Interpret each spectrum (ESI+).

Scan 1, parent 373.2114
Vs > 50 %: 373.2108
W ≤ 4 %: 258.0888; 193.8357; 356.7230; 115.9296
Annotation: Tentative composition C21H29N2O4+. Retention time: 7.8 min.

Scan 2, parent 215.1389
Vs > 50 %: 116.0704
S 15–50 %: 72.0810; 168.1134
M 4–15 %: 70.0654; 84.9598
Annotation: [M+H]+ of C10H18N2O3; probably Valylproline, CC(C)C(N)C(=O)N1CCCC1C(=O)O or a near isomer. Class: Carboxylic acids and derivatives. Confidence 0.75. Retention time: 0.5 min.
Possible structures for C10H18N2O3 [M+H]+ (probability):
  Valylproline, CC(C)C(N)C(=O)N1CCCC1C(=O)O 0.75
  other 0.25

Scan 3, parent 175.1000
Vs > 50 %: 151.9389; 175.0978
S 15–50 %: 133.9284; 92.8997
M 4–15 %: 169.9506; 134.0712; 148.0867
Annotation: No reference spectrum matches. Formula: undetermined. Retention time: 8.9 min.

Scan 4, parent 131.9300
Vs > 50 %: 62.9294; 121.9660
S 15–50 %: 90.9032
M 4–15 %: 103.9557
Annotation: Reads as inorganic or metal-containing ion. Confidence 0.80. Retention time: 8.3 min.

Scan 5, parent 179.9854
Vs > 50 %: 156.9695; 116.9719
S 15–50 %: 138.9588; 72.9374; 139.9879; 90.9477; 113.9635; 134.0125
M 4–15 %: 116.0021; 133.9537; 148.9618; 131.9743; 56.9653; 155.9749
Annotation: Likely iron adduct ion: FeC5H6N3O+. Confidence 0.94. Retention time: 12.0 min.

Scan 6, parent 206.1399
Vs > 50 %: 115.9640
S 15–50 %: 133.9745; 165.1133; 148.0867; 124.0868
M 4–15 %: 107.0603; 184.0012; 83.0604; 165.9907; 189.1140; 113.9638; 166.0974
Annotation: Ion formula C10H16N5+; adduct and structure open. Much of the strong signal is not assigned to this ion. Retention time: 11.9 min.

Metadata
Sample origin: Mus musculus
MS platform: Q Exactive
Sample metadata: time: day 64; setting: normal light:dark cycle; social defeat: yes; material: blood plasma; strain: C57BL/6N; latitude and longitude as deposited: 40.10 N, 107.25 W; method: C18 reverse phase, positive mode, Q Exactive; treatment: vehicle (borate-buffered saline)
Study: ONR Primary - plasma
Keywords: GNPS, sleep, metabolomics
